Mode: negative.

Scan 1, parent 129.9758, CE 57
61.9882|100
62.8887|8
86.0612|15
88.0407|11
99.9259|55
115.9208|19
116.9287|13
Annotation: No formula scored well. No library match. The spectrum may be mixed. tR 9.0 min.

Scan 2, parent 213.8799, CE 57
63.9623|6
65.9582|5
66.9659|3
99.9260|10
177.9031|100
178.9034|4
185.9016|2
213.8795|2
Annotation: Likely inorganic or metal-containing ion. (p = 0.80). tR 9.0 min.

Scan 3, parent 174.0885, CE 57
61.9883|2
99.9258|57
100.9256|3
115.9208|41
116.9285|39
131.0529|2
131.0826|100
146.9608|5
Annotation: Likely Citrulline, NC(=O)NCCCC(N)C(=O)O (C6H13N3O3, [M-H]-). Much of the strong signal is not assigned to this ion. The spectrum may be mixed. tR 9.0 min.

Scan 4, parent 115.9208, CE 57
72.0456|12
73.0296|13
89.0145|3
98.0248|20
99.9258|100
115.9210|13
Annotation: No formula scored well. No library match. tR 9.0 min.

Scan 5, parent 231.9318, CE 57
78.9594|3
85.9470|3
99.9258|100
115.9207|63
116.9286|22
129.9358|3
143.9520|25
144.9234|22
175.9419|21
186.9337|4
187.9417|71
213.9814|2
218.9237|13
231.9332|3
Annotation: Likely inorganic or metal-containing ion. (p = 0.80). tR 9.0 min.

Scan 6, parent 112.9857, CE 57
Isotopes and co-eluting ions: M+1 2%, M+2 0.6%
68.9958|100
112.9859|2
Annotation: Likely Trifluoroacetic acid, O=C(O)C(F)(F)F (C2HF3O2, [M-H]-). (p = 0.76). tR 9.0 min.
Structure candidates for C2HF3O2 [M-H]-, most likely first: 0.76 Trifluoroacetic acid, O=C(O)C(F)(F)F; 0.24 other
Peak formulas, by exact mass: 112.9859 C2F3O2- precursor; 68.9958 CF3- (loss of CO2)

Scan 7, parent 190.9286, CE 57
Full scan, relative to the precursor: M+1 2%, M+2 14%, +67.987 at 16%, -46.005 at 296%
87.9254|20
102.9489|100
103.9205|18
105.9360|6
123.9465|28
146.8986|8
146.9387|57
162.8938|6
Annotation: Likely inorganic or metal-containing ion. (p = 0.80). tR 9.1 min.

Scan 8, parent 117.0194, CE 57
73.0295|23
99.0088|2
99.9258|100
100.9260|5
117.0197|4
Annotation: Ion formula C4H5O4-; adduct and structure open. The spectrum may be mixed. tR 9.1 min.

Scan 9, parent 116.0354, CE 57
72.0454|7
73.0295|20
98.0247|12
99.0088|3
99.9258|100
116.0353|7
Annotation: Ion formula C4H6NO3-; adduct and structure open. Much of the strong signal is not assigned to this ion. The spectrum may be mixed. tR 9.1 min.

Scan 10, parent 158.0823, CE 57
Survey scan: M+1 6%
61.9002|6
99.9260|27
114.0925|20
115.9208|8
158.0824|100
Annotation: Tentative composition C7H12NO3-. tR 9.1 min.

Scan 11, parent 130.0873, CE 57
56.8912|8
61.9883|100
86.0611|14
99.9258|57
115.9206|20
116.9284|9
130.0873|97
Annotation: Tentative composition C6H12NO2-. Much of the strong signal is not assigned to this ion. The spectrum may be mixed. tR 9.1 min.

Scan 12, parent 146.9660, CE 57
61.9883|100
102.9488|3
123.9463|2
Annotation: Likely inorganic or metal-containing ion. This scan alone may not settle the call. (p = 0.78). tR 9.1 min.

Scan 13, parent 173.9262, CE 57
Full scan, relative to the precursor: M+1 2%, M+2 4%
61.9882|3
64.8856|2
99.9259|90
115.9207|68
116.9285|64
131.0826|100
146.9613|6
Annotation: Likely metal adduct ion. (p = 0.86). tR 9.1 min.

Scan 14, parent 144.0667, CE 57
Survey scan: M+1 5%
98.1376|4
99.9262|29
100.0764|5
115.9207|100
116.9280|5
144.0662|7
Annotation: Tentative composition C6H10NO3-. This scan alone may not settle the call. Much of the strong signal is not assigned to this ion. tR 9.1 min.

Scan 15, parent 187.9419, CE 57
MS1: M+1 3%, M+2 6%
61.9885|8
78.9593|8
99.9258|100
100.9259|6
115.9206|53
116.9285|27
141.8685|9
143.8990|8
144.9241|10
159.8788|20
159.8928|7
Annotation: Likely inorganic or metal-containing ion. (p = 0.80). tR 9.1 min.

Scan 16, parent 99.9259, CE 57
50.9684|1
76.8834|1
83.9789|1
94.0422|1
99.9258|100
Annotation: Likely inorganic or metal-containing ion. (p = 0.65). tR 9.1 min.

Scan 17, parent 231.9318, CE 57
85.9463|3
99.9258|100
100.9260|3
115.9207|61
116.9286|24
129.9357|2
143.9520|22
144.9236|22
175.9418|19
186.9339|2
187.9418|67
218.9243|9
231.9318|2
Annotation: Likely inorganic or metal-containing ion. (p = 0.80). tR 9.1 min.

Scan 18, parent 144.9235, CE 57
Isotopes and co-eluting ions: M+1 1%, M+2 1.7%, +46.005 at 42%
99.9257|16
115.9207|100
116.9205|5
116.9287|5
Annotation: Likely inorganic or metal-containing ion. (p = 0.80). tR 9.1 min.

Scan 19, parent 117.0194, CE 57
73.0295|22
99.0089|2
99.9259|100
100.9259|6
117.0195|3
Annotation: Ion formula C4H5O4-; adduct and structure open. The spectrum may be mixed. tR 9.1 min.

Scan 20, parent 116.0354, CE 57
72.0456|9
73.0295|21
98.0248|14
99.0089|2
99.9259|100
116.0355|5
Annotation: Ion formula C4H6NO3-; adduct and structure open. Much of the strong signal is not assigned to this ion. The spectrum may be mixed. tR 9.1 min.

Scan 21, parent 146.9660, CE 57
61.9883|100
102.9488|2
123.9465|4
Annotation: Likely inorganic or metal-containing ion. This scan alone may not settle the call. (p = 0.78). tR 9.2 min.

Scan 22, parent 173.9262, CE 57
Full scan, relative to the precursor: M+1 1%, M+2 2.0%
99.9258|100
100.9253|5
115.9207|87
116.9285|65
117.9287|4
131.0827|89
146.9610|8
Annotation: Likely metal adduct ion. (p = 0.86). tR 9.2 min.

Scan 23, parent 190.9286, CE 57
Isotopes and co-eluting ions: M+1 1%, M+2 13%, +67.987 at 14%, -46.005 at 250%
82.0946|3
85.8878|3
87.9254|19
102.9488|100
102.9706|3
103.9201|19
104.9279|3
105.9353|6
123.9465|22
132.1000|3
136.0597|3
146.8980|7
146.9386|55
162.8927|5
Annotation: Likely inorganic or metal-containing ion. (p = 0.80). tR 9.2 min.

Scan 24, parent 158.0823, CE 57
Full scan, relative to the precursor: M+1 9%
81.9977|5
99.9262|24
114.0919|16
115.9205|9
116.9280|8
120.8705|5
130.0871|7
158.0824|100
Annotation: Likely inorganic or metal-containing ion. (p = 0.80). tR 9.2 min.

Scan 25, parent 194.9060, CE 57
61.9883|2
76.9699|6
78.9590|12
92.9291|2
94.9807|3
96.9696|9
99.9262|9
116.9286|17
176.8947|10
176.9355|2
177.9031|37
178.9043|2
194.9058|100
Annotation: Likely inorganic or metal-containing ion. (p = 0.80). tR 9.2 min.

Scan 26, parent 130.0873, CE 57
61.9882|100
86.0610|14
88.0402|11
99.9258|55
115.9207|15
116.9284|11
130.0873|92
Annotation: Tentative composition C6H12NO2-. Much of the strong signal is not assigned to this ion. The spectrum may be mixed. tR 9.2 min.

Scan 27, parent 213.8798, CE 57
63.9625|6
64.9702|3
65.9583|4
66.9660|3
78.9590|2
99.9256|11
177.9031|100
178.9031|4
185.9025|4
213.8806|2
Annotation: Likely inorganic or metal-containing ion. (p = 0.80). tR 9.2 min.

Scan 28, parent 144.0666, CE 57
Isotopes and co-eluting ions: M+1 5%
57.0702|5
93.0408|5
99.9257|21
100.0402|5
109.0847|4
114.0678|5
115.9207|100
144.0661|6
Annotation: Tentative composition C6H10NO3-. This scan alone may not settle the call. Much of the strong signal is not assigned to this ion. tR 9.2 min.

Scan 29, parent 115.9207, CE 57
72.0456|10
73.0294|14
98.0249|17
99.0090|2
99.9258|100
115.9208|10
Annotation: No formula scored well. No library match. tR 9.2 min.

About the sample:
Species named by the depositors: Eggerthella lenta
Instrument: Thermo Q Exactive HF hybrid Orbitrap
Sample: sample: R_c_TP4i_3; strain: c; time: 56; material: Bacterial culture supernatant; chromatography: HILIC; ACQUITY UPLC BEH Amide (150 x 2.1mm,1.7um)
Dataset: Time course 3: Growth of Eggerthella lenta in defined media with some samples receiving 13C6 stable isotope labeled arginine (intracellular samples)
